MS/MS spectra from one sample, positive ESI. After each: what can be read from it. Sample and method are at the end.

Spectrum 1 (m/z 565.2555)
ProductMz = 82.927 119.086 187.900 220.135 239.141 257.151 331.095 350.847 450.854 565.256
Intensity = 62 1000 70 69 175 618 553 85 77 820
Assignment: Tentative formulas, best first: C34H38NaO6+ 0.10. By mass alone: 119.086 C9H11+. Observed at 262 s.

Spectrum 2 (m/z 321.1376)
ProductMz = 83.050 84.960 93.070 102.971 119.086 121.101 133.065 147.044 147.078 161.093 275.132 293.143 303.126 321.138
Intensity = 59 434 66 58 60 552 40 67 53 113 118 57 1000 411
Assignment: Losses from the precursor: H2O to 303.126, CH2O2 to 275.132. By mass alone: 121.101 C9H13+, 119.086 C9H11+, 93.070 C7H9+, 83.050 C5H7O+. Observed at 262 s.

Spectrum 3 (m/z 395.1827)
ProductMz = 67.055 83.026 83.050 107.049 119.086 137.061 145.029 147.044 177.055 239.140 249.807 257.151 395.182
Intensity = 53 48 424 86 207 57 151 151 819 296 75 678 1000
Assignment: Tentative formulas, best first: C19H27N2O7+ 0.10. By mass alone: 137.061 C8H9O2+, 119.086 C9H11+, 107.049 C7H7O+, 83.050 C5H7O+, 67.055 C5H7+. Observed at 262 s.

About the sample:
Organism listed for the study: Homo sapiens
MS platform: Q Exactive
Sample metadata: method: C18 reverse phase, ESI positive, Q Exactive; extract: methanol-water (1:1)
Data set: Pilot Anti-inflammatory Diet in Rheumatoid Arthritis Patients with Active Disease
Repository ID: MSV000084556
